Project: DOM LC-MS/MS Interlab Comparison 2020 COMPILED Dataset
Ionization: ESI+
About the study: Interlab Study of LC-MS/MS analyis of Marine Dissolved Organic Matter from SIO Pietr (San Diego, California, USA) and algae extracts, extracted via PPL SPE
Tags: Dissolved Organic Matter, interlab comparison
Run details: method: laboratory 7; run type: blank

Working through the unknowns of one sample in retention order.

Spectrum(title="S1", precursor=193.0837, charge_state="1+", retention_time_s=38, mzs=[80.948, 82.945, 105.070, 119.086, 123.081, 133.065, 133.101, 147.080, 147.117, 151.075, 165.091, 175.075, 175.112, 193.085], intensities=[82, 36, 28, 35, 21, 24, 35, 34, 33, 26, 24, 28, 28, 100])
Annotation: Ion formula probably C9H14NaO3+. The call may need more than this one scan.

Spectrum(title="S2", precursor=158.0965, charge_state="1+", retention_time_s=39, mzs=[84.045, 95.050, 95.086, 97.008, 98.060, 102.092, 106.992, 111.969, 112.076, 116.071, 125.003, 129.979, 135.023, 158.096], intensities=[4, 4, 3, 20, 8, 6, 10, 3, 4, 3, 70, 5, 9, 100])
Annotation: Unknown.

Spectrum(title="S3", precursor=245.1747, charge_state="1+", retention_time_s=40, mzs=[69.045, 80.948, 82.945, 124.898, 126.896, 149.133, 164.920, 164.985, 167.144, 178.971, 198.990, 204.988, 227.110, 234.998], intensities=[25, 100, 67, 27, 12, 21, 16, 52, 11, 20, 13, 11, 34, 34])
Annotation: Ion formula probably C13H25O4+. A better scan would help confirm this. Some main peaks are unassigned, so the spectrum may be mixed.

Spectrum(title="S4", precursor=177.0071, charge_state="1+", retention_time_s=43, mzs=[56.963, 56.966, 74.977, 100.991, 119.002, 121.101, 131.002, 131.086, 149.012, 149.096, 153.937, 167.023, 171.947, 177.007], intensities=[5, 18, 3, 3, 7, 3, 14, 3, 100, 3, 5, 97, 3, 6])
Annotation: Reads as metal adduct ion. Confidence 0.89.

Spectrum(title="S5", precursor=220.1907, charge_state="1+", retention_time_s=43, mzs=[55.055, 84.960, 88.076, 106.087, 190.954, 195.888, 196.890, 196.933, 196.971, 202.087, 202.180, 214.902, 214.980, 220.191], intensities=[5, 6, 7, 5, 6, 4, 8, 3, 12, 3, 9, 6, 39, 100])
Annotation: Ion formula probably C11H26NO3+.

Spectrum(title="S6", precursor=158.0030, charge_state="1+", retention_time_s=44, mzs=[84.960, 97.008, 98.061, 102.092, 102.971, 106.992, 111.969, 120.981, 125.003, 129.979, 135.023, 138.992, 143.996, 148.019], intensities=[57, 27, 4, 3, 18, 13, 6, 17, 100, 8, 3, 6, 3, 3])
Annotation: Likely calcium adduct ion: CaC6H4N3+. Confidence 0.67.

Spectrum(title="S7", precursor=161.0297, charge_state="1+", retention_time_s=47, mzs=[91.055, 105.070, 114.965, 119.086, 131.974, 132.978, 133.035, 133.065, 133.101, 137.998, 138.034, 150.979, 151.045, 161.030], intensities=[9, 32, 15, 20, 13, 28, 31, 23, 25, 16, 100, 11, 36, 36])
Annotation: Mass differences fit CO to 133.035.

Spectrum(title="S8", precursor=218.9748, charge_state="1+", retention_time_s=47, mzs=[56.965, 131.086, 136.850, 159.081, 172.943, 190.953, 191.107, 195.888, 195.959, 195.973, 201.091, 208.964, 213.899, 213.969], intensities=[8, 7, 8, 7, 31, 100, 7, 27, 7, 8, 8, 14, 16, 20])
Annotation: Reads as inorganic or metal-containing ion. A better scan would help confirm this. Confidence 0.78.

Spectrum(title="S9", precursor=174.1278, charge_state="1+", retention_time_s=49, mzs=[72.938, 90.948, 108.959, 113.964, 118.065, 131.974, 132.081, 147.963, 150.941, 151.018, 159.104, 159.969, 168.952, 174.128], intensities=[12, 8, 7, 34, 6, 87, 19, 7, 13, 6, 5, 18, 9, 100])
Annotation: Ion formula probably C12H16N+. A better scan would help confirm this. Some main peaks are unassigned, so the spectrum may be mixed.

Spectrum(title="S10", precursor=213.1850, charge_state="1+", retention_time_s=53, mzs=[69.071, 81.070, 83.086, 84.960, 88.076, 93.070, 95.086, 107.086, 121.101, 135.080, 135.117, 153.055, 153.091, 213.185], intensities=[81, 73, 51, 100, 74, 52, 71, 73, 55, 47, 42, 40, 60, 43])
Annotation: Ion C13H25O2+, likely [M+H]+ of C13H24O2; structure open. Confidence 0.98.
Fragment ions: m/z 213.185 C13H25O2+ precursor | m/z 135.117 C10H15+ (C3H10O2 lost) | m/z 107.086 C8H11+ (C5H14O2 lost) | m/z 95.086 C7H11+ (C6H14O2 lost) | m/z 93.070 C7H9+ (C6H16O2 lost) | m/z 83.086 C6H11+ (C7H14O2 lost) | m/z 81.070 C6H9+ (C7H16O2 lost) | m/z 69.071 C5H9+ (C8H16O2 lost)

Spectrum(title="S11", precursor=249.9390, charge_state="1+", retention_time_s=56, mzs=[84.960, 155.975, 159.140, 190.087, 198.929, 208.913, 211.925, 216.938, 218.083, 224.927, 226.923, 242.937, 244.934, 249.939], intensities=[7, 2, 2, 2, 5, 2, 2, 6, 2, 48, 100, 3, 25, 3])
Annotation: Reads as inorganic or metal-containing ion. Confidence 0.80.

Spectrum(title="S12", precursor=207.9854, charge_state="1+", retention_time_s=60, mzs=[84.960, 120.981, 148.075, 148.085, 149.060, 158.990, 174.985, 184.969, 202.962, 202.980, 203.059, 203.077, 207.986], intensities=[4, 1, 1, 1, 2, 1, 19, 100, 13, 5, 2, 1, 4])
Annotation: Reads as inorganic or metal-containing ion. Confidence 0.80.

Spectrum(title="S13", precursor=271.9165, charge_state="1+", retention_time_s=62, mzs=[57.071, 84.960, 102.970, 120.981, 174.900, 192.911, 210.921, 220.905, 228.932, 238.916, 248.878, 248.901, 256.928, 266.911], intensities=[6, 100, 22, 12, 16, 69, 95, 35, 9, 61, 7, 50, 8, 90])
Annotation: Reads as inorganic or metal-containing ion. Confidence 0.80.

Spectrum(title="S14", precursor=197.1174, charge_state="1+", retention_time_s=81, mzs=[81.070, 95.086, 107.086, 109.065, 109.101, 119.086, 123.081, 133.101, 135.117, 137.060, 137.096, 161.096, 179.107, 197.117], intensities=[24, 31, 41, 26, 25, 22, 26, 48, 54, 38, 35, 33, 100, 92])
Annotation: [M+H]+ of C11H16O3, probably Loliolide, CC1(C)CC(O)CC2(C)OC(=O)C=C12. Confidence 0.81.
Fragment ions: m/z 197.117 C11H17O3+ precursor | m/z 179.107 C11H15O2+ (H2O lost) | m/z 161.096 C11H13O+ (2 H2O lost) | m/z 137.096 C9H13O+ (C2H4O2 lost) | m/z 137.060 C8H9O2+ (C3H8O lost) | m/z 135.117 C10H15+ (CH2O3 lost) | m/z 133.101 C10H13+ (CH2O2 + H2O lost) | m/z 123.081 C8H11O+ (C3H6O2 lost) | m/z 119.086 C9H11+ (C2H6O3 lost) | m/z 109.101 C8H13+ (C3H4O3 lost) | m/z 109.065 C7H9O+ (C4H8O2 lost) | m/z 107.086 C8H11+ (C3H6O3 lost) | m/z 95.086 C7H11+ (C4H6O3 lost) | m/z 81.070 C6H9+ (C5H8O3 lost)
Structure candidates for C11H16O3 [M+H]+, most likely first: 81% Loliolide, CC1(C)CC(O)CC2(C)OC(=O)C=C12 | 19% something else

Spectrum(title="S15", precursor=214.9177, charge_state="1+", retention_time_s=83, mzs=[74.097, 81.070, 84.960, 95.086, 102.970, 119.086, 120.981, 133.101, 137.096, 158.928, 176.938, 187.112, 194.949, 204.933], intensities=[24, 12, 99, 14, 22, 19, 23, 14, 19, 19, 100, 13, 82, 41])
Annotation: Reads as inorganic or metal-containing ion. A better scan would help confirm this. Confidence 0.78.

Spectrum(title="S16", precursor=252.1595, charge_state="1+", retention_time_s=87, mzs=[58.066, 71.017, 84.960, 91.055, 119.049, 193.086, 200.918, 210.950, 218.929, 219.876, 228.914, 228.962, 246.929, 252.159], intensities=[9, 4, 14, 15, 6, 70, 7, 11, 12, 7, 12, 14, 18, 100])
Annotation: Ion formula probably C14H22NO3+. Confidence 0.81.
Fragment ions: m/z 252.159 C14H22NO3+ precursor | m/z 193.086 C11H13O3+ (C3H9N lost) | m/z 119.049 C8H7O+ (C6H15NO2 lost) | m/z 91.055 C7H7+ (C7H15NO3 lost) | m/z 58.066 C3H8N+ (C11H14O3 lost)

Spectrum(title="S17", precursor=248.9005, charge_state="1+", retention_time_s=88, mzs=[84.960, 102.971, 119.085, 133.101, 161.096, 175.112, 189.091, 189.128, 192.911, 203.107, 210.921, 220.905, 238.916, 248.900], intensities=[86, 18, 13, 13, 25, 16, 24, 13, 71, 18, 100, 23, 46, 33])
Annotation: Mass differences fit CO to 220.905.

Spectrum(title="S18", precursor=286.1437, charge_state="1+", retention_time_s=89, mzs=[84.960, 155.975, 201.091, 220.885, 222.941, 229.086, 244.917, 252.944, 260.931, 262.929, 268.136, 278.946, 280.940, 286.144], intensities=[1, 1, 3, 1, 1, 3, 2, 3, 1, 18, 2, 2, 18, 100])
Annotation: Ion formula probably C17H20NO3+.

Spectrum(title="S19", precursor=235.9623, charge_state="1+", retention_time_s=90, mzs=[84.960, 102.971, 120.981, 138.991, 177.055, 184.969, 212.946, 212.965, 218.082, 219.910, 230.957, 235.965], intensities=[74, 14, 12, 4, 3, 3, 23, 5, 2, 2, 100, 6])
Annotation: Reads as inorganic or metal-containing ion. Confidence 0.80.

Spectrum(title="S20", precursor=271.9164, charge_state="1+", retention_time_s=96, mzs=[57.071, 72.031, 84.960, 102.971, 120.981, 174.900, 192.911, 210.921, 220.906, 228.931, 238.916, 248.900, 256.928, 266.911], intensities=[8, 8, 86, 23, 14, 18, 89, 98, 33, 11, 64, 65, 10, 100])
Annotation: Reads as inorganic or metal-containing ion. Confidence 0.80.

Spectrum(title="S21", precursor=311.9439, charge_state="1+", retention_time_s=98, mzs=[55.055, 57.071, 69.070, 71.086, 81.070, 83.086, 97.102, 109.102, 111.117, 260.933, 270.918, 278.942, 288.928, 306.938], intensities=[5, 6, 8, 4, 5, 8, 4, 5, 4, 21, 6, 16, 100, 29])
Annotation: Reads as inorganic or metal-containing ion. Confidence 0.80.

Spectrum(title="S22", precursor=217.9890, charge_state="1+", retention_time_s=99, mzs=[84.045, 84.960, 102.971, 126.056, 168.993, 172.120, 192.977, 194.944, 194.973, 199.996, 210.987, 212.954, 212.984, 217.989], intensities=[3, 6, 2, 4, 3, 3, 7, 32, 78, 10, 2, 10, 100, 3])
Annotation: Reads as inorganic or metal-containing ion. Confidence 0.80.

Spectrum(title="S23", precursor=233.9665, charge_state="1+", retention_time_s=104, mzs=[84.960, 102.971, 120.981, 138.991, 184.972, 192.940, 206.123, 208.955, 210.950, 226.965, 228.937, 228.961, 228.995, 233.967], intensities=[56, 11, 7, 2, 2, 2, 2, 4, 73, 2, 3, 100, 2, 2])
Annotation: Reads as inorganic or metal-containing ion. Confidence 0.80.

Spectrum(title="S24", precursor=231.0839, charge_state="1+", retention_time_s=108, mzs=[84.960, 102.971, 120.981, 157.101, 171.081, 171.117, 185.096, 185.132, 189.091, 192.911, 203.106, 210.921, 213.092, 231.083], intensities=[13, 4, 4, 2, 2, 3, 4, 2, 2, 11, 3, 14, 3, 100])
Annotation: Reads as inorganic or metal-containing ion. A better scan would help confirm this. Confidence 0.78.

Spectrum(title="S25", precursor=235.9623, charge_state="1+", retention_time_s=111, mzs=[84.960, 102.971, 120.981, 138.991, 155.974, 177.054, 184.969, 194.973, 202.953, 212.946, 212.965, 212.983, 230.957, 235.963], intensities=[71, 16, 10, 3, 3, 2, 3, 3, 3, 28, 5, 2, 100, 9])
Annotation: Reads as inorganic or metal-containing ion. Confidence 0.80.

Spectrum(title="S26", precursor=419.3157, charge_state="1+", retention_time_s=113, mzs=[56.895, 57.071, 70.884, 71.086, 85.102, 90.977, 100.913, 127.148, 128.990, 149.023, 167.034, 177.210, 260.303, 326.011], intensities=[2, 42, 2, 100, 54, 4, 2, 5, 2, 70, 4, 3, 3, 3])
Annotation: Ion C26H43O4+, likely [M+H]+ of C26H42O4; structure open. Likely class: Benzene and substituted derivatives. Confidence 0.97.
Fragment ions: m/z 149.023 C8H5O3+ | m/z 127.148 C9H19+ | m/z 85.102 C6H13+ | m/z 71.086 C5H11+ | m/z 57.071 C4H9+
Structure candidates for C26H42O4 [M+H]+, most likely first: 30% Diisononyl phthalate, CC(C)CCCCCCOC(=O)c1ccccc1C(=O)OCCCCCCC(C)C | 5% Bis(3,5,5-trimethylhexyl) phthalate, CC(CCOC(=O)c1ccccc1C(=O)OCCC(C)CC(C)(C)C)CC(C)(C)C | 3% bis(2,4-dimethylheptyl) benzene-1,2-dicarboxylate, CCCC(C)CC(C)COC(=O)c1ccccc1C(=O)OCC(C)CC(C)CCC | 62% something else

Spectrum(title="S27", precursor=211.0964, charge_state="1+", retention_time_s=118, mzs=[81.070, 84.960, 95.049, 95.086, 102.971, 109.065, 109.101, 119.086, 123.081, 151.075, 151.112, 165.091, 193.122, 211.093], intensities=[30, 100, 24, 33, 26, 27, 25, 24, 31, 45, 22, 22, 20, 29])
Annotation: Ion C11H15O4+, likely [M+H]+ of C11H14O4; structure open. Confidence 0.78.
Fragment ions: m/z 165.091 C10H13O2+ (CH2O2 lost) | m/z 151.075 C9H11O2+ (C2H4O2 lost) | m/z 123.081 C8H11O+ (C3H4O3 lost) | m/z 119.086 C9H11+ (C2H4O4 lost) | m/z 109.101 C8H13+ (C3H2O4 lost) | m/z 109.065 C7H9O+ (C4H6O3 lost) | m/z 95.086 C7H11+ (C4H4O4 lost) | m/z 95.049 C6H7O+ (C5H8O3 lost) | m/z 81.070 C6H9+ (C5H6O4 lost)

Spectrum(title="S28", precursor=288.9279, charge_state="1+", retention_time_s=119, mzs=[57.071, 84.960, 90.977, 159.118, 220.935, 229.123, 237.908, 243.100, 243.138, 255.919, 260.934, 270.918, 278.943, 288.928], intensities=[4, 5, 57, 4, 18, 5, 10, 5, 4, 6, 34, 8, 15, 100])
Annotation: Reads as inorganic or metal-containing ion. Confidence 0.80.

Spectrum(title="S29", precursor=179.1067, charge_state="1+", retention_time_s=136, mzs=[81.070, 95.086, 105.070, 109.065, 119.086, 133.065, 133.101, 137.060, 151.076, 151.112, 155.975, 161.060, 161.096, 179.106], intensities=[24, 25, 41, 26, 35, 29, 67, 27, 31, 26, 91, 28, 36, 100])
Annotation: Ion formula C11H15O2+; adduct and structure open. Confidence 1.00.
Fragment ions: m/z 179.106 C11H15O2+ precursor | m/z 161.096 C11H13O+ (H2O lost) | m/z 151.112 C10H15O+ (CO lost) | m/z 151.076 C9H11O2+ (C2H4 lost) | m/z 137.060 C8H9O2+ (C3H6 lost) | m/z 133.101 C10H13+ (CH2O2 lost) | m/z 133.065 C9H9O+ (C2H6O lost) | m/z 119.086 C9H11+ (C2H4O2 lost) | m/z 109.065 C7H9O+ (C4H6O lost) | m/z 105.070 C8H9+ (C3H6O2 lost) | m/z 95.086 C7H11+ (C4H4O2 lost) | m/z 81.070 C6H9+ (C5H6O2 lost)
